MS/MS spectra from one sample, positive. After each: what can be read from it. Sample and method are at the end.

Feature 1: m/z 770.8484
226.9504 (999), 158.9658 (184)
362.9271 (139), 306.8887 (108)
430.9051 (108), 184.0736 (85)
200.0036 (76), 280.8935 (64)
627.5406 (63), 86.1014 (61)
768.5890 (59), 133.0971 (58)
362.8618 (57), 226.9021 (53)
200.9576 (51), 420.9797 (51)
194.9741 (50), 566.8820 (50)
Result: Reads as salt cluster ion (C11H7O18F6Na10+). Retention time: 13.4 min.

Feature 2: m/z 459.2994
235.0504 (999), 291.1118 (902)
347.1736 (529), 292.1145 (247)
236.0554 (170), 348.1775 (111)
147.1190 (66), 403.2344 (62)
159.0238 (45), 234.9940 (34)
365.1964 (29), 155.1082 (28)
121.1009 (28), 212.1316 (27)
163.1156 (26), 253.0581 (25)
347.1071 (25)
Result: Best ion formula, uncertain: C28H44O3P+. Another ion of the same compound would help confirm this. Retention time: 9.7 min.

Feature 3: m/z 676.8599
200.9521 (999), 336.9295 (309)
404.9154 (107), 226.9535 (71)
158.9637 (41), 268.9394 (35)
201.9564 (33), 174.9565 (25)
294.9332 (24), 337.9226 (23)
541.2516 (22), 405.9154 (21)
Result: Likely inorganic or metal-containing ion. Retention time: 13.3 min.

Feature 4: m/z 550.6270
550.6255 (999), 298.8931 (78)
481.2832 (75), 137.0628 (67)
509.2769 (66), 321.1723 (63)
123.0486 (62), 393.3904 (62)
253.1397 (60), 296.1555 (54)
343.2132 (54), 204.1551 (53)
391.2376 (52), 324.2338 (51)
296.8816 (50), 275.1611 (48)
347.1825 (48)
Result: Best ion formula, uncertain: C38H80N+. A better scan would help confirm this. Retention time: 9.7 min.

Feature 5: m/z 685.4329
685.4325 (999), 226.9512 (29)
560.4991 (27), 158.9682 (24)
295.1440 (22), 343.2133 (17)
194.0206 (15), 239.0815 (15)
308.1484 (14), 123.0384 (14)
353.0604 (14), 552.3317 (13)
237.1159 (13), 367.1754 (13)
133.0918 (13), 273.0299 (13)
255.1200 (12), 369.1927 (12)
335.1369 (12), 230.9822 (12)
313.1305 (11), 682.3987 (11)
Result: Best ion formula, uncertain: C42H63NaO4P+. Another ion of the same compound would help confirm this. Retention time: 11.9 min.

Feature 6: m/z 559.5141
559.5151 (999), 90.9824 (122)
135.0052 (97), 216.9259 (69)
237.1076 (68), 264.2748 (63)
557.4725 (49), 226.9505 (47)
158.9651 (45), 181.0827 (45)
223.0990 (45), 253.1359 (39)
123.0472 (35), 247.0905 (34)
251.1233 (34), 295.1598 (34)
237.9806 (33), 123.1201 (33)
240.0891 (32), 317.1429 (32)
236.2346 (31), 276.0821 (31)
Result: Ion formula C34H68N2NaO2+; adduct and structure open. Another ion of the same compound would help confirm this. Retention time: 10.6 min.

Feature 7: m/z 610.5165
264.2698 (999) <C18H34N+>, 200.9478 (166)
282.2733 (163), 265.2708 (144)
367.2128 (95), 349.1978 (88)
270.9812 (87), 299.3057 (80)
283.2570 (79), 142.9544 (77)
610.5129 (72), 336.9212 (70)
135.0014 (68), 205.1953 (65) <C15H25+>
123.0427 (59), 165.0518 (59)
193.0771 (57), 147.0108 (54)
164.0771 (54), 307.1494 (53)
199.1306 (51), 279.1303 (51)
Result: Tentatively the lipid Cer 40:7;O2 (C40H67NO3, [M+H]+). Retention time: 10.6 min.

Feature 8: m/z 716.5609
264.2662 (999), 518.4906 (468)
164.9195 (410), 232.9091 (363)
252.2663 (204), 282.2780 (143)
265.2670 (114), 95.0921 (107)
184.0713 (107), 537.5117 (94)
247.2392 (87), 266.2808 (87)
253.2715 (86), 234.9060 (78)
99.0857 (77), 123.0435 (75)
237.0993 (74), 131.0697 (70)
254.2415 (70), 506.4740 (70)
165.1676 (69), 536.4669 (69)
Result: Ion formula C40H78NO9+; adduct and structure open. Retention time: 10.3 min.

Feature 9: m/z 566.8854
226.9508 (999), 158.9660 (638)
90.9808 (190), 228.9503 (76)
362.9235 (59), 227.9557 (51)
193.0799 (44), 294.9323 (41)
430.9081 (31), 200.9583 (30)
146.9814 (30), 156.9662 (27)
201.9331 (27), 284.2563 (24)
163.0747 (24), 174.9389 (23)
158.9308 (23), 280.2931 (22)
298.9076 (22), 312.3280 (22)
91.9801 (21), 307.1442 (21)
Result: Likely inorganic or metal-containing ion. Retention time: 13.3 min.

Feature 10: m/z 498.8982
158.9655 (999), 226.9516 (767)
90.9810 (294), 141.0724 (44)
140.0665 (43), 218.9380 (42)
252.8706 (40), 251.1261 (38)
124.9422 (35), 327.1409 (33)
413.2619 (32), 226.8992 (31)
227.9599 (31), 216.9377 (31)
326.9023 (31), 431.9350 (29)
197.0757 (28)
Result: Reads as salt cluster ion (C7H3O10F6Na6+). Retention time: 13.3 min.

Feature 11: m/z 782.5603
184.0729 (999), 146.9846 (493) <C4H4O4P+>
723.4925 (146) <C39H73NaO8P+ (loss of C3H9N)>, 782.5524 (116)
780.5435 (108), 232.9087 (96)
599.4900 (80), 86.0987 (75)
597.5022 (72), 601.5038 (49)
578.5220 (49), 185.0798 (47) <C7H14NaO4+>
598.5074 (45), 724.4864 (45) <C38H72NNaO8P+ (loss of C4H10)>
722.5050 (43), 265.2510 (42) <C16H34NaO+>
367.1549 (40), 467.2456 (38)
257.1364 (36), 185.0557 (35)
239.0842 (35), 279.1820 (35)
Result: Best ion formula, uncertain: C42H82NNaO8P+. Class: Glycerophospholipids. Retention time: 13.2 min.

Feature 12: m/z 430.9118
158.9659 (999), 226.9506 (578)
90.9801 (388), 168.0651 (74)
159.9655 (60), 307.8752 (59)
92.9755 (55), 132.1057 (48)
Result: Reads as salt cluster ion (C6H6O12Na7+). Retention time: 13.3 min.

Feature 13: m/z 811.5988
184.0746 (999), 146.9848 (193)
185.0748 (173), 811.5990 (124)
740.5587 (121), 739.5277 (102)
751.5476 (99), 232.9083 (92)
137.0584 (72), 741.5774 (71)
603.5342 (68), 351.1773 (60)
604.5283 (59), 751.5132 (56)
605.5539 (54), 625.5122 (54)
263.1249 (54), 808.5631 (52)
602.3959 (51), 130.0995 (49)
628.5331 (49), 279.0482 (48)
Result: Tentatively the lipid PC 38:4 (C46H84NO8P, [M+H]+). The selected precursor is its M+1 isotope peak. Retention time: 10.3 min.

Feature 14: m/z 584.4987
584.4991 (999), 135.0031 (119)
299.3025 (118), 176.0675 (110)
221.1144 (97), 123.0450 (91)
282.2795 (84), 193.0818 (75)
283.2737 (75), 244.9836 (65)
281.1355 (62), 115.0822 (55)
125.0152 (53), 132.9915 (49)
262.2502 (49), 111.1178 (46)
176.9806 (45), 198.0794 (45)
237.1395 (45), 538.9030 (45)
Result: Ion formula C36H67NNaO3+; adduct and structure open. Another ion of the same compound would help confirm this. Retention time: 11.1 min.

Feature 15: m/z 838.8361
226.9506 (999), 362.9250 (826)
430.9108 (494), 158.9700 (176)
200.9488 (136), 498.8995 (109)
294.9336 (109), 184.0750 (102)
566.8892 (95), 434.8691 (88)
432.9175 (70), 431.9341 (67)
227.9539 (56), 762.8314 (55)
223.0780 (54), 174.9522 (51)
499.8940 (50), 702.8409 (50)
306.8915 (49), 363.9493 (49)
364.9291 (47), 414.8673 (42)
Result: Reads as salt cluster ion (C12H12O24Na13+). Retention time: 13.3 min.

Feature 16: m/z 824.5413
756.5529 (999), 757.5535 (408)
184.0752 (179) <C12H10NO+>, 758.5688 (79)
697.4681 (72), 309.1651 (55) <C24H21+>
270.9789 (52), 760.5331 (48)
298.1288 (46) <C14H20NO6+>, 314.9907 (46) <C11H8O9P+>
778.5300 (41), 821.5885 (41)
244.9923 (40), 502.4610 (39)
319.1592 (38), 407.2099 (38)
Result: Best ion formula, uncertain: C45H79NO10P+. A better scan would help confirm this. Retention time: 9.8 min.

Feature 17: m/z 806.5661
184.0743 (999) <C5H15NO4P+>, 146.9844 (300) <C4H4O4P+>
749.5070 (157), 625.5103 (149)
751.5254 (87) <C43H76O8P+ (loss of C3H5N)>, 750.5167 (79)
627.5330 (73) <C41H71O4+>, 806.5626 (71) <precursor>
603.5417 (58), 164.9940 (37)
623.5043 (37), 185.0815 (36)
747.4828 (36), 603.5118 (34)
804.5386 (32), 626.5261 (32)
135.0057 (31), 605.5363 (27)
748.5153 (27), 292.1365 (25)
777.5437 (24), 83.0961 (23)
Result: Ion C46H81NO8P+, likely [M+H]+ of C46H80NO8P; structure open. Class: Glycerophospholipids. Retention time: 9.6 min.

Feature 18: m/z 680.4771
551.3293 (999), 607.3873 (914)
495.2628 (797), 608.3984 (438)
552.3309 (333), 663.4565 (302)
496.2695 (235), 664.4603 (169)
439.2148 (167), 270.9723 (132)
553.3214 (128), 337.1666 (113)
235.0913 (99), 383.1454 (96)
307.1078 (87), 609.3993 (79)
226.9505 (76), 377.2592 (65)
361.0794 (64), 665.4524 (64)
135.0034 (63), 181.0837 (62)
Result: Likely Tris(2,4-di-tert-butylphenyl)phosphate, CC(C)(C)c1ccc(OP(=O)(Oc2ccc(C(C)(C)C)cc2C(C)(C)C)Oc2ccc(C(C)(C)C)cc2C(C)(C)C)c(C(C)(C)C)c1 (C42H63O4P, [M+NH4]+). Retention time: 11.9 min.

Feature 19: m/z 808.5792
184.0732 (999) <C5H15NO4P+>, 146.9835 (622) <C4H4O4P+>
625.5040 (177), 808.5767 (125) <precursor>
627.5330 (125) <C41H71O4+>, 751.5217 (123)
749.5133 (111) <C43H74O8P+ (loss of C3H9N)>, 164.9950 (95) <C4H6O5P+>
86.1008 (80), 626.5129 (77)
605.5440 (60), 750.5095 (54) <C42H73NO8P+ (loss of C4H10)>
806.5598 (54), 603.5283 (49)
748.5450 (44), 465.2368 (42)
185.0736 (40), 752.5811 (39)
200.9526 (38), 251.1184 (36)
335.2110 (36), 218.9190 (36)
Result: Probably PC 38:5, C46H82NO8P, as [M+H]+. Retention time: 13.2 min.

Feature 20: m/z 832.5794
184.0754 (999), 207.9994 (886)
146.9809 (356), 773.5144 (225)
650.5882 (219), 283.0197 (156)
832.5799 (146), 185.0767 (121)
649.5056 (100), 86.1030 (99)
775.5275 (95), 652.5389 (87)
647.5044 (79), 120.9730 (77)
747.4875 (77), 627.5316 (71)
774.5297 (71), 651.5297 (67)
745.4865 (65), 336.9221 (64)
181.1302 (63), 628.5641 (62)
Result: Ion C48H83NO8P+, likely [M+H]+ of C48H82NO8P; structure open. Retention time: 13.2 min.

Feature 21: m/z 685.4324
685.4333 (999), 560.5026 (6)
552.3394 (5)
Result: Best ion formula, uncertain: C42H63NaO4P+. Another ion of the same compound would help confirm this. Retention time: 12.0 min.

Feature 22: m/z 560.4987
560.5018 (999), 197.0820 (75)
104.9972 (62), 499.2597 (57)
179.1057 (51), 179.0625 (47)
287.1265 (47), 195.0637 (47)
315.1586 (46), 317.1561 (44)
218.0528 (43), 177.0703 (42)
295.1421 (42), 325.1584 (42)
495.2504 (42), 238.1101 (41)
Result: Ion formula C34H67NNaO3+; adduct and structure open. Another ion of the same compound would help confirm this. Retention time: 11.9 min.

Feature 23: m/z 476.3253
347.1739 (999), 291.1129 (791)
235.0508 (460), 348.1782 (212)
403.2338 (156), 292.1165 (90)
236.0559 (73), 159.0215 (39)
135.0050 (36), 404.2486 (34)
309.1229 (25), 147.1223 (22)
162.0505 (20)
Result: Ion formula C28H47NO3P+; adduct and structure open. A better scan would help confirm this. Retention time: 9.7 min.

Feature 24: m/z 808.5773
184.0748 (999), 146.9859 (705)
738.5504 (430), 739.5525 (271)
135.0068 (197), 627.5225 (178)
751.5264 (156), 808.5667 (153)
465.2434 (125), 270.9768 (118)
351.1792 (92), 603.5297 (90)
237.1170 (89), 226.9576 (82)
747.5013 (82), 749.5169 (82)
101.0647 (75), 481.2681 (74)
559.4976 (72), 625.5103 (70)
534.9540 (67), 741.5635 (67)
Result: Ion C46H83NO8P+, likely [M+H]+ of C46H82NO8P; structure open. Retention time: 10.4 min.

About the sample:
Sample origin: Mus musculus
MS platform: maXis 4G
Sample metadata: extract: methanol-water (7:3); treatment: taurocholic acid gavage; material: jejunum
Title: Bile acids gavage experiment
